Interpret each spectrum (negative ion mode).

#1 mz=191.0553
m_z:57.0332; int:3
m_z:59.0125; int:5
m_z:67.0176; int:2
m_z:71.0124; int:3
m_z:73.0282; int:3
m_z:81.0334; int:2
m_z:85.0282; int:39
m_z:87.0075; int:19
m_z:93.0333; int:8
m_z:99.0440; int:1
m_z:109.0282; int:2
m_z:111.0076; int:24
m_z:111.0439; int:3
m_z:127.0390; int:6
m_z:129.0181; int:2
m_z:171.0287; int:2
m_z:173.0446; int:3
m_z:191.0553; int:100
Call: Ion formula probably C7H11O6-. The call may need more than this one scan. Collision energy 27.5.

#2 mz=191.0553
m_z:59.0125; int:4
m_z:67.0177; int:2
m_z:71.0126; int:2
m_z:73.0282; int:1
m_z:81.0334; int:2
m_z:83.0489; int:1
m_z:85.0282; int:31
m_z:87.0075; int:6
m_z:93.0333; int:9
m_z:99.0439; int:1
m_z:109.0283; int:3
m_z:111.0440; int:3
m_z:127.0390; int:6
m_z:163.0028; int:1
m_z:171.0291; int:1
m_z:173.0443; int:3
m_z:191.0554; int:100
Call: Ion formula probably C7H11O6-. The call may need more than this one scan. Collision energy 27.5.

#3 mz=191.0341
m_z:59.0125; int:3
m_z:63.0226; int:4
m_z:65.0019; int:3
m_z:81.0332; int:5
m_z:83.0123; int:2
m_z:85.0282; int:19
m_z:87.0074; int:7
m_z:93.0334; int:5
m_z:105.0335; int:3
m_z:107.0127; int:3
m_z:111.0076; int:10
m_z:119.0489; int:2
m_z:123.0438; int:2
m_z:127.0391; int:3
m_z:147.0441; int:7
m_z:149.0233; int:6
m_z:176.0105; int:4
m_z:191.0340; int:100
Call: Precursor loses C2H2O to 149.0233, CO2 to 147.0441, C3H2O3 to 105.0335. Collision energy 27.5.

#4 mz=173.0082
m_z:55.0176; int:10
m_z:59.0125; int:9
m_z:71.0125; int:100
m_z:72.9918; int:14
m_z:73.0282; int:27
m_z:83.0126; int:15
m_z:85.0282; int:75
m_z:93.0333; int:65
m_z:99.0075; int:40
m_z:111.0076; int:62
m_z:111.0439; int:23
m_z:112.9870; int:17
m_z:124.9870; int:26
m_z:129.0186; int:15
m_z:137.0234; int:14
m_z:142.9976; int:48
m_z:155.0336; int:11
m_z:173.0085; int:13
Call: Precursor loses CH2O to 142.9976, CO2 to 129.0186, C2H4O2 to 112.9870, C2H2O3 to 99.0075. Collision energy 27.5.

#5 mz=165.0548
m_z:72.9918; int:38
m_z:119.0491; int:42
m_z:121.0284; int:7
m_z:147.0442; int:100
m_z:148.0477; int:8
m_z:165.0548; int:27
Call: Precursor loses H2O to 147.0442, CH2O2 to 119.0491. Collision energy 27.5.

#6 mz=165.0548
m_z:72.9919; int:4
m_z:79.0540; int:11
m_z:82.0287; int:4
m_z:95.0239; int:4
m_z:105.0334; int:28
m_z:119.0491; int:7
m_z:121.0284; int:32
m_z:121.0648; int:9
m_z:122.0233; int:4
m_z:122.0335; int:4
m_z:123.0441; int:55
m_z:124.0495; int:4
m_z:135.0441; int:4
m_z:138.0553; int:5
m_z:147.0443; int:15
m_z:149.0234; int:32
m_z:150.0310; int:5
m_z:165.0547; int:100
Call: Precursor loses H2O to 147.0443, C2H2O to 123.0441, C2H4O2 to 105.0334, C3H2O3 to 79.0540. Low-mass fragments fit 150.0310 C6H4N3O2-. Ranked ion formulas (unconfirmed): C4H10ClN4O- 0.19. Collision energy 27.5.

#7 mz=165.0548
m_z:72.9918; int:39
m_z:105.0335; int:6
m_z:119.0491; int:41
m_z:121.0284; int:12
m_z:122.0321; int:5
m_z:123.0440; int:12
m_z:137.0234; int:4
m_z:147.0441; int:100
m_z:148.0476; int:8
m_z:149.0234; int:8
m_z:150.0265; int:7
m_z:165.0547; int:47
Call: Precursor loses H2O to 147.0441, C2H2O to 123.0440, CH2O2 to 119.0491. Collision energy 27.5.

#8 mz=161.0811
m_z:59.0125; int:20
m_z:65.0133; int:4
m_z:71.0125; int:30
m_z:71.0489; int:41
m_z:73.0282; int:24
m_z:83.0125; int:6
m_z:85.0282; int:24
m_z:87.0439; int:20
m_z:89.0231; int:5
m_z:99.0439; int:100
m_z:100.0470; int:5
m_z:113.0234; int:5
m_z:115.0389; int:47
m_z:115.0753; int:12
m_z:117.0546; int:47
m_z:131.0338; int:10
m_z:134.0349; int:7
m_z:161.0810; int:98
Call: Precursor loses CH2O2 to 115.0753, C2H6O to 115.0389. Collision energy 27.5.

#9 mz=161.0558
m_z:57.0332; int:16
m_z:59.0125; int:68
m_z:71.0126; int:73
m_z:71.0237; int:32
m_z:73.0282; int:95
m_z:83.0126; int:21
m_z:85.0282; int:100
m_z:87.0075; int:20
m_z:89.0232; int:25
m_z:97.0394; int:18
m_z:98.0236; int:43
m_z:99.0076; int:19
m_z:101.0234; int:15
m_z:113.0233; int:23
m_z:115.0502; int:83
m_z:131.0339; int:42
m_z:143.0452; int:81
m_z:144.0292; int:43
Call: Precursor loses NH3 to 144.0292, H2O to 143.0452, CH2O2 to 115.0502, CH2O2 + H2O to 97.0394. Collision energy 27.5.

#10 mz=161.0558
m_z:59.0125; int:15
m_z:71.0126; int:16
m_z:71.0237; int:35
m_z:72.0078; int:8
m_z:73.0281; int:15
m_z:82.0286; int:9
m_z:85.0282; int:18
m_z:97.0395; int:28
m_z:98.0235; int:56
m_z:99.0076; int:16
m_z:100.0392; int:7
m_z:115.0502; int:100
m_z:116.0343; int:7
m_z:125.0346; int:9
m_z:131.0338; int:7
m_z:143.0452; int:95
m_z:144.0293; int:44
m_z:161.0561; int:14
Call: Precursor loses NH3 to 144.0293, H2O to 143.0452, CH2O2 to 115.0502, CH2O2 + H2O to 97.0395. Collision energy 27.5.

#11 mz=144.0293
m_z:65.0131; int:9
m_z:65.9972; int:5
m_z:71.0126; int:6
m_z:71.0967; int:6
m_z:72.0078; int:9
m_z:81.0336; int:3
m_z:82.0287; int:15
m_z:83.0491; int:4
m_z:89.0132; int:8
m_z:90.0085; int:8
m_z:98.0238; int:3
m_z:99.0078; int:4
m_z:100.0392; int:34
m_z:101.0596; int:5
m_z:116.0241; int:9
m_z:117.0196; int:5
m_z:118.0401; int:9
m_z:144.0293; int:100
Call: Precursor loses HCN to 117.0196, CO2 to 100.0392, CH3NO to 99.0078. Low-mass fragments fit 117.0196 C4H5O4-. Collision energy 27.5.

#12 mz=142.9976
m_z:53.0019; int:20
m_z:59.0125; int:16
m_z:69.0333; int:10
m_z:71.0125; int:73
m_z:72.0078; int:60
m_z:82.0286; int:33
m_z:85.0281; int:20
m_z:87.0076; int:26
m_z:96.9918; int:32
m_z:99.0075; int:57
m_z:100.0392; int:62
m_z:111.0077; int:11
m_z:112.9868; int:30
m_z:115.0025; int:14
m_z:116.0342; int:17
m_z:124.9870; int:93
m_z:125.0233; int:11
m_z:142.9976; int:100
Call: Precursor loses H2O to 124.9870, CH2O to 112.9868, CO2 to 99.0075, CH2O2 to 96.9918. Collision energy 27.5.

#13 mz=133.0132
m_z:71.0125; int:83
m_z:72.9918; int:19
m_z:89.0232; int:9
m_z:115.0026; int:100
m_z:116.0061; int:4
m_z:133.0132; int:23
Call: Precursor loses H2O to 115.0026, C2H4O2 to 72.9918. Collision energy 27.5.

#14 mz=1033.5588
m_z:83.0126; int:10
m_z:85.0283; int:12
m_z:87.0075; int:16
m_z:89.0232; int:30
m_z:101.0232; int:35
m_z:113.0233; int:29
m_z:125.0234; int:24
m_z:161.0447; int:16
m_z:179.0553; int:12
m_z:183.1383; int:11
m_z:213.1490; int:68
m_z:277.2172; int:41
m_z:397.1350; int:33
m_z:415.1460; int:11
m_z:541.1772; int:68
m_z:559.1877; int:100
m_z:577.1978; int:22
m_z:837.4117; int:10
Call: Ion C51H85O21-, likely [M-H]- of C51H86O21; structure open. Collision energy 27.5.

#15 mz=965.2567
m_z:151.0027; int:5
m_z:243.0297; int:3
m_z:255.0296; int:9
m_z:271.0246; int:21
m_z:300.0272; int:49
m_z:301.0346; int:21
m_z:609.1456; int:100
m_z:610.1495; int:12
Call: Ion formula probably C43H49O25-. Collision energy 27.5.
Annotated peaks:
  300.0272 = C15H8O7-•
  609.1456 = C27H29O16-

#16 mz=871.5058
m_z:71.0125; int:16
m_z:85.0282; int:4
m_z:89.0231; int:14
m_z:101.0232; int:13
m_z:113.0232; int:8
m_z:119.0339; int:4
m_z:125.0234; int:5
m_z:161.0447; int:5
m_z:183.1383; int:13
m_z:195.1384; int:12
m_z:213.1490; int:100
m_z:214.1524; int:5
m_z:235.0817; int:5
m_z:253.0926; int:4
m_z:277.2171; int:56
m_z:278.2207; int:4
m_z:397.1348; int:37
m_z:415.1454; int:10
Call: Ion formula probably C45H75O16-. Collision energy 27.5.
Annotated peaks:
  161.0447 = C6H9O5-
  183.1383 = C11H19O2-
  195.1384 = C12H19O2-
  213.1490 = C12H21O3-
  235.0817 = C9H15O7-
  277.2171 = C18H29O2-
  397.1348 = C15H25O12-
  415.1454 = C15H27O13-

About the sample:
Organism listed for the study: Hemerocallis fulva
MS platform: Q Exactive
Title: Reference metabolome of Hemerocallis fulva, several tissues, redundant spectra removed
